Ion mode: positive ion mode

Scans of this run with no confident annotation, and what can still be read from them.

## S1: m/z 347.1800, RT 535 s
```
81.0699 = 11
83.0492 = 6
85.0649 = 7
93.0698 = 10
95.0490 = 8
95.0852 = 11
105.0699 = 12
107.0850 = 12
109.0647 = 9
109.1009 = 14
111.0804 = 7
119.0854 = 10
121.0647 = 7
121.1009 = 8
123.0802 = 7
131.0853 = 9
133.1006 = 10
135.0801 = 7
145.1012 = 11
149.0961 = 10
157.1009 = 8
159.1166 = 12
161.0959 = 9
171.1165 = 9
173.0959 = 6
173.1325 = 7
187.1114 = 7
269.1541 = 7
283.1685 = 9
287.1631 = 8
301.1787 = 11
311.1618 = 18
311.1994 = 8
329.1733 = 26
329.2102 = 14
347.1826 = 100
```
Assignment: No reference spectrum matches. Formula: undetermined. Small ions: 159.1166 C12H15+, 109.1009 C8H13+, 107.0850 C8H11+, 105.0699 C8H9+, 81.0699 C6H9+.

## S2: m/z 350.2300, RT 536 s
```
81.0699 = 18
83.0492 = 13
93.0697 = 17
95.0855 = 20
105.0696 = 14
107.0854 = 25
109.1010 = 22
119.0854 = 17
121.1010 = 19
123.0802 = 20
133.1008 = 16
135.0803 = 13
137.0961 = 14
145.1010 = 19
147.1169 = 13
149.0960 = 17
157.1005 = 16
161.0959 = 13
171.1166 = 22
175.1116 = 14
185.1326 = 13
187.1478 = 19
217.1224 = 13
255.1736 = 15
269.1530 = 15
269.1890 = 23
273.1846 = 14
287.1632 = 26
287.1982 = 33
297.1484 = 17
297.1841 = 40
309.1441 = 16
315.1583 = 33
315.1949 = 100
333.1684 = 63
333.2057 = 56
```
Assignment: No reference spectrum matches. Formula: undetermined. Small ions: 123.0802 C8H11O+, 109.1010 C8H13+, 107.0854 C8H11+, 95.0855 C7H11+, 81.0699 C6H9+.

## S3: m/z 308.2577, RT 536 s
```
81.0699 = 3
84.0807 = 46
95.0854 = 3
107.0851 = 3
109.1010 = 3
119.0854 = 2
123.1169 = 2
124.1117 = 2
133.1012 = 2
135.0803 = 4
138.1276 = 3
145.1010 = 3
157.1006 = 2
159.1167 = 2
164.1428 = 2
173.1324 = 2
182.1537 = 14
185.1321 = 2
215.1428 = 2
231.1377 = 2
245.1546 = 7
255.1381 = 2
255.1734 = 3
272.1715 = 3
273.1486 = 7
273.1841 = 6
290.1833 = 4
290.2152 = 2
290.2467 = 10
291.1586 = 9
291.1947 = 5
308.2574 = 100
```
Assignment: Main product ions: 182.1537 C11H20NO+, 84.0807 C5H10N+. C19H34NO2+; most likely C19H33NO2 as [M+H]+. No structure assigned.

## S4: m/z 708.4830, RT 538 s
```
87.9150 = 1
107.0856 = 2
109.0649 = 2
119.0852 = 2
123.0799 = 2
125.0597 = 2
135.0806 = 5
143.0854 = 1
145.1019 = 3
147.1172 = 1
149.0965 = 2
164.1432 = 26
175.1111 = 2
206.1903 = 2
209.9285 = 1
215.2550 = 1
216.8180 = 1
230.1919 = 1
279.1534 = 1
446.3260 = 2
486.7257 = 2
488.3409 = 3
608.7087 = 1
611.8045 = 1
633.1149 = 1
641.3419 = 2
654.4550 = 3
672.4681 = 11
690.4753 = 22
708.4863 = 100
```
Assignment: Peaks explained: 446.3260 C27H44NO4+, 206.1903 C14H24N+, 164.1432 C11H18N+, 135.0806 C9H11O+, 109.0649 C7H9O+, 107.0856 C8H11+. C43H66NO7+; most likely C43H65NO7 as [M+H]+. No structure assigned.

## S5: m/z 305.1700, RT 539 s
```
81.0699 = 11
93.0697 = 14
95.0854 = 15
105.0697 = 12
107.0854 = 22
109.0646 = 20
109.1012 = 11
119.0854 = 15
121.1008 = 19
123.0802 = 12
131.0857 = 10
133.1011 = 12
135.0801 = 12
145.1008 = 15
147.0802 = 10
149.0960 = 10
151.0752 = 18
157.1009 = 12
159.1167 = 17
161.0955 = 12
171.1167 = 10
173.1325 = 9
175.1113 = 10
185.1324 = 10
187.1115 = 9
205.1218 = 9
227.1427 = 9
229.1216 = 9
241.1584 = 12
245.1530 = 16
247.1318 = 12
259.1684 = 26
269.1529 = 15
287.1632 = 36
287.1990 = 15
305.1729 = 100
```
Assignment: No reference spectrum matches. Formula: undetermined. Small ions: 159.1167 C12H15+, 119.0854 C9H11+, 109.0646 C7H9O+, 107.0854 C8H11+, 95.0854 C7H11+.

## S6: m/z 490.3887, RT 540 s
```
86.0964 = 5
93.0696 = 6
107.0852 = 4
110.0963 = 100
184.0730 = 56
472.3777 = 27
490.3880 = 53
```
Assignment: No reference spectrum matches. Formula: undetermined. Neutral losses: H2O to 472.3777. Small ions: 110.0963 C7H12N+, 93.0696 C7H9+, 86.0964 C5H12N+.

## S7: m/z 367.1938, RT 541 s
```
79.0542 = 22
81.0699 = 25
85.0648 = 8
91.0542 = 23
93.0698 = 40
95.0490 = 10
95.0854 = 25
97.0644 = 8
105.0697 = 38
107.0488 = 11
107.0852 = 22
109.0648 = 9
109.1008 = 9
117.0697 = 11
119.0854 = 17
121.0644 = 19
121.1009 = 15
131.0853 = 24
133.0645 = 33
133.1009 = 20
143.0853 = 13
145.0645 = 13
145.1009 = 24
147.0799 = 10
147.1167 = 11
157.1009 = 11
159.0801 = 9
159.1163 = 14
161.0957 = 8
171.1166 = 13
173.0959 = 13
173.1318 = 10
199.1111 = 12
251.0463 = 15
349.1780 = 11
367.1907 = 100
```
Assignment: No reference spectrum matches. Candidate ion formulas, none certain: C20H31O4S+ 0.73. The first would be C20H30O4S as [M+H]+. Small ions: 131.0853 C10H11+, 105.0697 C8H9+, 95.0854 C7H11+, 93.0698 C7H9+, 81.0699 C6H9+.

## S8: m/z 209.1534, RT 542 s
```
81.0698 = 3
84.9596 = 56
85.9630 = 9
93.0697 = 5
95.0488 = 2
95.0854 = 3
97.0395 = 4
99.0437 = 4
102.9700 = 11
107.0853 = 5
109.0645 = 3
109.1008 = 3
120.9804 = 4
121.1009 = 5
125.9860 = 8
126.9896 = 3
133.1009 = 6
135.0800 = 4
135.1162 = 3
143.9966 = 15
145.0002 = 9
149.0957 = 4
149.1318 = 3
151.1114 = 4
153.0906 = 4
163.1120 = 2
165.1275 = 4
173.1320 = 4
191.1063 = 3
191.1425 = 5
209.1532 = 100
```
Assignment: The ion is C13H21O2+. This scan alone may not settle the call.

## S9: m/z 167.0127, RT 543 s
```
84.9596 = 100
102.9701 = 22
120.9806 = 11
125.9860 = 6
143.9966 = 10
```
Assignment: Likely inorganic or metal-containing ion.

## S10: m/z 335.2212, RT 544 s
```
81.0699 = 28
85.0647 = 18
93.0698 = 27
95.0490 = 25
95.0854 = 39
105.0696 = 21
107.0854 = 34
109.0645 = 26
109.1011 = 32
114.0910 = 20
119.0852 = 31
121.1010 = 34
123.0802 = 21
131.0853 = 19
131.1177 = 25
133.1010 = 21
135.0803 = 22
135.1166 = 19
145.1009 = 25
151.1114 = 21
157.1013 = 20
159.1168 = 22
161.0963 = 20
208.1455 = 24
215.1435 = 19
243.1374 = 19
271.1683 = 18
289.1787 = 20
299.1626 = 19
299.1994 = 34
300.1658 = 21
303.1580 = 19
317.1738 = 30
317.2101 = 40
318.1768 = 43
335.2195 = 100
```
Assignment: C20H31O4+; most likely C20H30O4 as [M+H]+. No structure assigned.

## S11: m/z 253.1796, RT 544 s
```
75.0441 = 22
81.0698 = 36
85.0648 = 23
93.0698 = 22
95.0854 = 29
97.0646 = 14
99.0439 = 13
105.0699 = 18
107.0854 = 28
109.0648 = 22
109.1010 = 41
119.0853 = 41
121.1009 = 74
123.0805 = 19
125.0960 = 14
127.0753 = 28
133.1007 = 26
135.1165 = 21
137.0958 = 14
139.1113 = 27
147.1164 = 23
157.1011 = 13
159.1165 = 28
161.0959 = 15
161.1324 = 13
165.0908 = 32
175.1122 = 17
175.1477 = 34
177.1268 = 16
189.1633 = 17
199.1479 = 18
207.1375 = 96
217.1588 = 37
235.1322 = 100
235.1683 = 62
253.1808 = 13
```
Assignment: C15H25O3+; most likely C15H24O3 as [M+H]+. No structure assigned.
Chance of each structure for C15H24O3 [M+H]+: 7-methylidene-10-oxo-4-propan-2-ylundec-5-enoic acid, C=C(C=CC(CCC(=O)O)C(C)C)CCC(C)=O (0.06) | tricinonoic acid, C=C(C=CC(CCC(C)=O)C(C)C)CCC(=O)O (0.05) | something else (0.89)

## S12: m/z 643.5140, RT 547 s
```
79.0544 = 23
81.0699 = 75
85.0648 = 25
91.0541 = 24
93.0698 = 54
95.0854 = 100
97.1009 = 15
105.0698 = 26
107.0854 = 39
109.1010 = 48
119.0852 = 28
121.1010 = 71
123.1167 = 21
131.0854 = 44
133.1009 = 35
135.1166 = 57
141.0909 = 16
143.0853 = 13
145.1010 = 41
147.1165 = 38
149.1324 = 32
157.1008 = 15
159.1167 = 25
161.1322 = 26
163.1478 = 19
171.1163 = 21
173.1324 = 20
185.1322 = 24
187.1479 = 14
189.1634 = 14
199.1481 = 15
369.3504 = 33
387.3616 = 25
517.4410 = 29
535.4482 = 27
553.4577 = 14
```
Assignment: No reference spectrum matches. Candidate ion formulas, none certain: C38H67N4O4+ 0.13. Small ions: 135.1166 C10H15+, 109.1010 C8H13+, 95.0854 C7H11+, 93.0698 C7H9+, 81.0699 C6H9+.

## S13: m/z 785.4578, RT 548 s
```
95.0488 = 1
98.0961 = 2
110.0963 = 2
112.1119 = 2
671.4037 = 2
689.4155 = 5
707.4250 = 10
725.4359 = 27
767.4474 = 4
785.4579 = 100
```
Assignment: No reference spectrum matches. Formula: undetermined. Neutral losses: H2O to 767.4474, C2H4O2 to 725.4359. Small ions: 112.1119 C7H14N+, 110.0963 C7H12N+, 98.0961 C6H12N+.

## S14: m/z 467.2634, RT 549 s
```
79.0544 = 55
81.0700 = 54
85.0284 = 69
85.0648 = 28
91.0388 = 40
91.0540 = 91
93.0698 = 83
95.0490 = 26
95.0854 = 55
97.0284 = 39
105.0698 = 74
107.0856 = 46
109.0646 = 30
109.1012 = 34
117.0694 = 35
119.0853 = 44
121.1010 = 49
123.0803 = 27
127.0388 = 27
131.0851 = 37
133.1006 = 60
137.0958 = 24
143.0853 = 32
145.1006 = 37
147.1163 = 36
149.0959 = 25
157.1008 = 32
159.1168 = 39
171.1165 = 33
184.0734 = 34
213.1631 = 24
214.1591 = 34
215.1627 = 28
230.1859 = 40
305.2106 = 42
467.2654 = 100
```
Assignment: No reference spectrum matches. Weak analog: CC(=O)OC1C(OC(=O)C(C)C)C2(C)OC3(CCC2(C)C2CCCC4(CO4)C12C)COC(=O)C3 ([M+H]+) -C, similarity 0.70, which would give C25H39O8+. Candidate ion formulas, none certain: C25H39O8+ 0.86. Neutral losses: C6H10O5 to 305.2106. Small ions: 105.0698 C8H9+, 93.0698 C7H9+, 91.0540 C7H7+, 85.0284 C4H5O2+, 79.0544 C6H7+. Commonly read as 91.0540 (benzyl or tropylium), though other structures fit.

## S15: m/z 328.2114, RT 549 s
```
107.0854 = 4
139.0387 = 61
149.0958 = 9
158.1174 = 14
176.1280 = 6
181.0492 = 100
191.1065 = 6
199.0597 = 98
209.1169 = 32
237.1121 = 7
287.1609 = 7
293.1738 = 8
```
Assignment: C17H30NO5+; most likely C17H26O5 as [M+NH4]+. No structure assigned.

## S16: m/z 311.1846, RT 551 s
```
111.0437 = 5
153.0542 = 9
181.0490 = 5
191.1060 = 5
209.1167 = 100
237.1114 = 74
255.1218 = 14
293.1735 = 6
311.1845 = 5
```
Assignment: C17H27O5+; most likely C17H26O5 as [M+H]+. No structure assigned.
